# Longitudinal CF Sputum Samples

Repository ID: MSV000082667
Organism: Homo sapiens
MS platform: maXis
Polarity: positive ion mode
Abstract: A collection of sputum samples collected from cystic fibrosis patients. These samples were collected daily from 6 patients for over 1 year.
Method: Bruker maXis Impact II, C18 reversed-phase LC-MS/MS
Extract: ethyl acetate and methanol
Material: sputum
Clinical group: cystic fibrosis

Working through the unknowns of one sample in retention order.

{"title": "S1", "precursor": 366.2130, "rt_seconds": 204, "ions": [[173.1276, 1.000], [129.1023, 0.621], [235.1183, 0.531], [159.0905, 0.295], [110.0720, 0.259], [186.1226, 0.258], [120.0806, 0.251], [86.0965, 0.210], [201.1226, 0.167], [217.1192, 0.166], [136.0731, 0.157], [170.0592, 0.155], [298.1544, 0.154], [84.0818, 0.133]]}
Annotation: Fragments with one fitting formula: 129.1023 C6H13N2O+, 120.0806 C8H10N+, 86.0965 C5H12N+. Formula candidates: C17H28N5O4+, score 0.15. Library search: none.

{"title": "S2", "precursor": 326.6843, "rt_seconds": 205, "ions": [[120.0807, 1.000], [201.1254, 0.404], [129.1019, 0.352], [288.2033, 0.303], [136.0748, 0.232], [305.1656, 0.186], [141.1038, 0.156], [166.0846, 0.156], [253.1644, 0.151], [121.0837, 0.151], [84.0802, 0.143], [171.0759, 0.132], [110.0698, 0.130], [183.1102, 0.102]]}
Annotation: Fragments with one fitting formula: 120.0807 C8H10N+, 84.0802 C5H10N+. No formula scored well. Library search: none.

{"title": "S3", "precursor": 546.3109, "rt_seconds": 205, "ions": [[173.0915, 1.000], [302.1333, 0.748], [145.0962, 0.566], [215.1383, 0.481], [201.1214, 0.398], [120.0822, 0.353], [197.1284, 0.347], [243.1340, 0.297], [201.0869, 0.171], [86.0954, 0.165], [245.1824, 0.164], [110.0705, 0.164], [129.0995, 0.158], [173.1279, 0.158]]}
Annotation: Ion formula probably C24H44N5O9+.
Peaks: 86.0954: C5H12N+; 110.0705: C5H8N3+; 145.0962: C6H13N2O2+; 173.0915: C7H13N2O3+; 173.1279: C8H17N2O2+; 197.1284: C10H17N2O2+; 201.0869: C8H13N2O4+; 215.1383: C10H19N2O3+; 243.1340: C11H19N2O4+; 302.1333: C12H20N3O6+

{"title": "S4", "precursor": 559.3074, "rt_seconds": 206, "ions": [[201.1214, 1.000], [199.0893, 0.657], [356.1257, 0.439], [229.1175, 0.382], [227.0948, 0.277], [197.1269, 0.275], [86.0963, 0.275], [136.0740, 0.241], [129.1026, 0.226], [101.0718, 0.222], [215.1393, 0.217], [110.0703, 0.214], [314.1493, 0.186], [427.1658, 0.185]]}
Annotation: Ion formula probably C24H43N6O9+. This scan alone may not settle the call.
Peaks: 86.0963: C5H12N+; 110.0703: C5H8N3+; 129.1026: C6H13N2O+; 136.0740: C6H8N4+•; 197.1269: C8H15N5O+•; 215.1393: C10H19N2O3+; 229.1175: C10H17N2O4+

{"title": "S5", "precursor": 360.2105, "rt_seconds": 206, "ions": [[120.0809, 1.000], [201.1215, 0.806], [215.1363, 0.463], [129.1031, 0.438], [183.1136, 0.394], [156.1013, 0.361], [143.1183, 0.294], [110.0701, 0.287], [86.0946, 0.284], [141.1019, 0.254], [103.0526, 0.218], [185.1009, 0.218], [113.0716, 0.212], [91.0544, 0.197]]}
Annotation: Ion formula probably C16H30N3O6+. This scan alone may not settle the call.

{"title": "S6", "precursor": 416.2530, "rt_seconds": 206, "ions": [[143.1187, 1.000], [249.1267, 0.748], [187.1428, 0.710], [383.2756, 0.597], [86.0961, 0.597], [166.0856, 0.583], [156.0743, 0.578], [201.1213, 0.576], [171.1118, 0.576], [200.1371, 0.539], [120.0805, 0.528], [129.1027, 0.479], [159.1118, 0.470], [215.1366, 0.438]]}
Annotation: Fragments with one fitting formula: 120.0805 C8H10N+, 86.0961 C5H12N+. No formula scored well. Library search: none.

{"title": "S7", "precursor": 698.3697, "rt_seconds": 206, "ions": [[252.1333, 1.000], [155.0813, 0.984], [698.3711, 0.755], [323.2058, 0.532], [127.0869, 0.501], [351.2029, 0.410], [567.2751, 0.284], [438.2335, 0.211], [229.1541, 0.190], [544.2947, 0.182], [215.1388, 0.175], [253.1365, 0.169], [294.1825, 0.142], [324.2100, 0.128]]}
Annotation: Likely formula C31H51N7O11 ([M+H]+, ion C31H52N7O11+).
Peaks: 127.0869: C6H11N2O+; 155.0813: C7H11N2O2+; 215.1388: C10H19N2O3+; 229.1541: C11H21N2O3+; 252.1333: C12H18N3O3+; 567.2751: C25H39N6O9+; 698.3711: precursor

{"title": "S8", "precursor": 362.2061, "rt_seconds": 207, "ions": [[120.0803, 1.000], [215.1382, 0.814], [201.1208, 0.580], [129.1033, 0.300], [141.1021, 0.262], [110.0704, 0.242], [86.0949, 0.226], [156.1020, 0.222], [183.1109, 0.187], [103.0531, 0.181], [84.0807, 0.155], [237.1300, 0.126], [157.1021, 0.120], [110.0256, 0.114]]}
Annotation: Likely formula C19H27N3O4 ([M+H]+, ion C19H28N3O4+).
Peaks: 84.0807: C5H10N+; 103.0531: C8H7+; 110.0704: C5H8N3+; 120.0803: C8H10N+; 141.1021: C7H13N2O+; 156.1020: C8H14NO2+; 215.1382: C10H19N2O3+
Possible structures for C19H27N3O4 [M+H]+ (probability): Phe-Pro-Val, CC(C)C(NC(=O)C1CCCN1C(=O)C(N)Cc1ccccc1)C(=O)O, p=0.18; CCOC(=O)C(C)NC(=O)C1CCCN1C(=O)C(N)Cc1ccccc1 (in silico), p=0.03; other, p=0.79

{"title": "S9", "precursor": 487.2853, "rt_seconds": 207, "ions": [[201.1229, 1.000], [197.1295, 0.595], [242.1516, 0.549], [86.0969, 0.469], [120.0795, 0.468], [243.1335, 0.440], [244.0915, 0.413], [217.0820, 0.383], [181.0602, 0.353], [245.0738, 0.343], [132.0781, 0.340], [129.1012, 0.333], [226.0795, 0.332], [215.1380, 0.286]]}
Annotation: No formula scored well. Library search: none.

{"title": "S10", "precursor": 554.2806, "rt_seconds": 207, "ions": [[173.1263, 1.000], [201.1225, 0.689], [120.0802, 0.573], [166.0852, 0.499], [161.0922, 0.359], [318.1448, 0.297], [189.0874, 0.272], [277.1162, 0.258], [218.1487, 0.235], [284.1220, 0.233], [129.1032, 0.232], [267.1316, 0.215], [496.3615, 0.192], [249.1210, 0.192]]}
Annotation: Likely formula C25H39N5O9 ([M+H]+, ion C25H40N5O9+).
Peaks: 120.0802: C8H10N+; 161.0922: C6H13N2O3+; 166.0852: C9H12NO2+; 189.0874: C7H13N2O4+; 201.1225: C9H17N2O3+; 218.1487: C9H20N3O3+; 277.1162: C12H15N5O3+•; 318.1448: C16H20N3O4+

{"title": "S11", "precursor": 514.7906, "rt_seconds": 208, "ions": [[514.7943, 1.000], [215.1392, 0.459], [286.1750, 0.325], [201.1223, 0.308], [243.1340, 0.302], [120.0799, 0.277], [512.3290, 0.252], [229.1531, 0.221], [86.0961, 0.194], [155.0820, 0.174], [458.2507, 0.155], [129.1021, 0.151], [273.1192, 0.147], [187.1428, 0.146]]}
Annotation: Fragments with one fitting formula: 129.1021 C6H13N2O+, 120.0799 C8H10N+, 86.0961 C5H12N+. No formula scored well. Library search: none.

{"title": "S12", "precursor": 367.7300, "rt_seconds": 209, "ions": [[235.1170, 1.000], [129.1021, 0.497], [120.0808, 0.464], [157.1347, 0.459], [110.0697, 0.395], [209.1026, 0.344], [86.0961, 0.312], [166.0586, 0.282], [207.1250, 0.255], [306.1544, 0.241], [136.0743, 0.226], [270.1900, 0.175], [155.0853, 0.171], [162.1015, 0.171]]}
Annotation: Fragments with one fitting formula: 162.1015 C9H12N3+, 155.0853 C12H11+, 129.1021 C6H13N2O+, 120.0808 C8H10N+, 86.0961 C5H12N+. No formula scored well. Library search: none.

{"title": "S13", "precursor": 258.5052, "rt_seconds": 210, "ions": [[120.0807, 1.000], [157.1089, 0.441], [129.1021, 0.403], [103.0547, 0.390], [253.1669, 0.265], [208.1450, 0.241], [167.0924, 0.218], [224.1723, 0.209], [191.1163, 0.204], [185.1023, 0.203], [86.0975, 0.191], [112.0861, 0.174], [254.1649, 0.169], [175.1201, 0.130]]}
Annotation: No formula scored well. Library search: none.

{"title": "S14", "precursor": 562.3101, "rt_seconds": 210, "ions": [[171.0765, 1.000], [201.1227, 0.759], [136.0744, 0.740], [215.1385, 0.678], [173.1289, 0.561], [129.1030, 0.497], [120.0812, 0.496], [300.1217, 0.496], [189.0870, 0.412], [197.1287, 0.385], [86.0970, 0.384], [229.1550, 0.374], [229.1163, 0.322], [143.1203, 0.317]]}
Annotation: No formula scored well. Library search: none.

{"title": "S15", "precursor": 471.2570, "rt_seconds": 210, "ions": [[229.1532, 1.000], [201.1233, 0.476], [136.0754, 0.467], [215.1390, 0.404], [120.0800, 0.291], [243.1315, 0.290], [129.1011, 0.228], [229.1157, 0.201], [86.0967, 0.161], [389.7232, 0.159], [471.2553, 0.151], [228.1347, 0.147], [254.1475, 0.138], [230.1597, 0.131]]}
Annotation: Fragments with one fitting formula: 136.0754 C8H10NO+, 120.0800 C8H10N+, 86.0967 C5H12N+. No formula scored well. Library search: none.

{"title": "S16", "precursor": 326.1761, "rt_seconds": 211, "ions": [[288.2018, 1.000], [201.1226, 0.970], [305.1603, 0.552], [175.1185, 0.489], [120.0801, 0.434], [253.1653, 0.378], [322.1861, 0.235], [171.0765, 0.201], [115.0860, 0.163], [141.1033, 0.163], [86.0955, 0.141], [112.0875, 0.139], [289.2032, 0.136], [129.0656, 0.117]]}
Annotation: Fragments with one fitting formula: 120.0801 C8H10N+, 115.0860 C5H11N2O+, 86.0955 C5H12N+. No formula scored well. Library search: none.

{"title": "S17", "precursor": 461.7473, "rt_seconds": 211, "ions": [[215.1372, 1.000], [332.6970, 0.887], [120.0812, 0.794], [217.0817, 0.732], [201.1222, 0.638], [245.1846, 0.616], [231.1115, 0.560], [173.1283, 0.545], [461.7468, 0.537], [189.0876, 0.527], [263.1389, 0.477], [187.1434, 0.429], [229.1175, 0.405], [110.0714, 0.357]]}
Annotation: Fragments with one fitting formula: 173.1283 C8H17N2O2+, 120.0812 C8H10N+. No formula scored well. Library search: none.

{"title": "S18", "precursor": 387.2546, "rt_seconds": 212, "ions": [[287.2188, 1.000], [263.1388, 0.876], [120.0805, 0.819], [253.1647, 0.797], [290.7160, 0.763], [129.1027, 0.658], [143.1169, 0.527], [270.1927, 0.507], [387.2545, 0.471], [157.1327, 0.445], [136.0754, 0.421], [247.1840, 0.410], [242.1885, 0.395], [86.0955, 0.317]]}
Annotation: Fragments with one fitting formula: 136.0754 C8H10NO+, 120.0805 C8H10N+, 86.0955 C5H12N+. No formula scored well. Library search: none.

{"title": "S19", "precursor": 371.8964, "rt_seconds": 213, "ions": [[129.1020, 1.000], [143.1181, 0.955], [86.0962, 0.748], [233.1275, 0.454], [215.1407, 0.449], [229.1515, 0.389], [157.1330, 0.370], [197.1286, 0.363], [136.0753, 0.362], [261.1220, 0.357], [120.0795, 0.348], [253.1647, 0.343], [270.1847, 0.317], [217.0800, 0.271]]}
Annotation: Fragments with one fitting formula: 157.1330 C8H17N2O+, 143.1181 C7H15N2O+, 136.0753 C8H10NO+, 129.1020 C6H13N2O+, 86.0962 C5H12N+. No formula scored well. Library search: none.

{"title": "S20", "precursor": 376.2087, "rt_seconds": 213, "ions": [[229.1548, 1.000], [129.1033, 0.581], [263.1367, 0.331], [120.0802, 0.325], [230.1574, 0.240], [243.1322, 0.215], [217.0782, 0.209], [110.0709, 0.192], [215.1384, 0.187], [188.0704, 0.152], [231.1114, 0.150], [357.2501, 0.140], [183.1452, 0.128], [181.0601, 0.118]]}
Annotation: Fragments with one fitting formula: 120.0802 C8H10N+, 110.0709 C5H8N3+. No formula scored well. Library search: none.

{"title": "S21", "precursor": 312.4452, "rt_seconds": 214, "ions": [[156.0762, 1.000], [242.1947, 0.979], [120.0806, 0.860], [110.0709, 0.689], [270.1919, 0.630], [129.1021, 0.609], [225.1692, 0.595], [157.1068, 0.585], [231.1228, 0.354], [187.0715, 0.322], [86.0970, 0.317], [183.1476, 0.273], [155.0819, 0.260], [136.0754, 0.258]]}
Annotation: Fragments with one fitting formula: 110.0709 C5H8N3+. No formula scored well. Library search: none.

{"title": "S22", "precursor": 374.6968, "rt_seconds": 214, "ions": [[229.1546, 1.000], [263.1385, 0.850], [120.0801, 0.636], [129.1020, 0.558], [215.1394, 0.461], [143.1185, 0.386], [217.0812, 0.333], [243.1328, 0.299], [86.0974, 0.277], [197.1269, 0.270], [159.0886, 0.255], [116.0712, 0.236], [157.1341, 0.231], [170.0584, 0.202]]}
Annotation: Fragments with one fitting formula: 129.1020 C6H13N2O+, 120.0801 C8H10N+. No formula scored well. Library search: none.

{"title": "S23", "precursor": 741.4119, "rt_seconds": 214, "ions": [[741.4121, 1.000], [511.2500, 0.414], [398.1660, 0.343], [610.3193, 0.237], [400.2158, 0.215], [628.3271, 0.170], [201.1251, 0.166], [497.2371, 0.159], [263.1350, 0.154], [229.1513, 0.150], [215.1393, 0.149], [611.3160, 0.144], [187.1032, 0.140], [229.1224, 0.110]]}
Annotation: No formula scored well. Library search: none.

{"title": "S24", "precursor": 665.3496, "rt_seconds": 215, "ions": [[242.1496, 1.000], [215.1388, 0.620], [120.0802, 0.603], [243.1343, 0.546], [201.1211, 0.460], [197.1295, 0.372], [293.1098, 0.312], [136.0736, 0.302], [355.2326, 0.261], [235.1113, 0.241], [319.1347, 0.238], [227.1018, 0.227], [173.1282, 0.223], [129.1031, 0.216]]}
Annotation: Ion formula probably C31H49N6O10+.
Peaks: 120.0802: C8H10N+; 173.1282: C8H17N2O2+; 215.1388: C10H19N2O3+; 227.1018: C10H15N2O4+; 235.1113: C17H15O+; 242.1496: C11H20N3O3+

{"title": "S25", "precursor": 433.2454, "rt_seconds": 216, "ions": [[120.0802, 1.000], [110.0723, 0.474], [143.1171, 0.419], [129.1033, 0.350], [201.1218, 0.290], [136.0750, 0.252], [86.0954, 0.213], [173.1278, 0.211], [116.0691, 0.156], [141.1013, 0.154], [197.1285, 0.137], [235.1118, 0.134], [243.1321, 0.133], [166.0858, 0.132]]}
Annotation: Fragments with one fitting formula: 120.0802 C8H10N+. No formula scored well. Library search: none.

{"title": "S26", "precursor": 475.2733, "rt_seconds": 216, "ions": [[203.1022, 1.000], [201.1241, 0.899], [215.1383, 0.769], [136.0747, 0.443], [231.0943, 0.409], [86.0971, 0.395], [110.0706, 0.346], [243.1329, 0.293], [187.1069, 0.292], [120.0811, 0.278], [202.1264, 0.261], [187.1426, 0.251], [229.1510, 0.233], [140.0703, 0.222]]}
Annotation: Ion formula probably C21H39N4O8+.
Peaks: 86.0971: C5H12N+; 110.0706: C5H8N3+; 120.0811: C8H10N+; 136.0747: C8H10NO+; 140.0703: C7H10NO2+; 187.1069: C8H15N2O3+; 203.1022: C8H15N2O4+; 215.1383: C10H19N2O3+; 243.1329: C11H19N2O4+

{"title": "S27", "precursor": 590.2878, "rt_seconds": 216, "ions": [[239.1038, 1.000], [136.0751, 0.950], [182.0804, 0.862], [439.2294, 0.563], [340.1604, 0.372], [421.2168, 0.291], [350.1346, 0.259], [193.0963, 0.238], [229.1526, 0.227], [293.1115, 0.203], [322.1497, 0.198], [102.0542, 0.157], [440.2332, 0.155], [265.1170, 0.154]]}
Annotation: Fragments with one fitting formula: 136.0751 C8H10NO+, 102.0542 C4H8NO2+. No formula scored well. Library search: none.

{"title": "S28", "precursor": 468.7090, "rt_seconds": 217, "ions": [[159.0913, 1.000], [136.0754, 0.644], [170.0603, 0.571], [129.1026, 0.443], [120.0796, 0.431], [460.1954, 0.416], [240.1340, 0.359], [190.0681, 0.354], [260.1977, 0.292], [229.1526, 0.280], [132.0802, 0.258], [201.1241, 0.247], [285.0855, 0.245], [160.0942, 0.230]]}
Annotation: Fragments with one fitting formula: 159.0913 C10H11N2+, 136.0754 C8H10NO+, 132.0802 C9H10N+, 129.1026 C6H13N2O+. No formula scored well. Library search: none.

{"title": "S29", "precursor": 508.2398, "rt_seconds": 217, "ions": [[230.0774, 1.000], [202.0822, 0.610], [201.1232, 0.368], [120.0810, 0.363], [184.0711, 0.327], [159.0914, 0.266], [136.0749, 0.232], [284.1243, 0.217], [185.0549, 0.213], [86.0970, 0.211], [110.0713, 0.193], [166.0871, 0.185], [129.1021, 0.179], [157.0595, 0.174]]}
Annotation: Fragments with one fitting formula: 159.0914 C10H11N2+, 129.1021 C6H13N2O+, 120.0810 C8H10N+. No formula scored well. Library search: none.
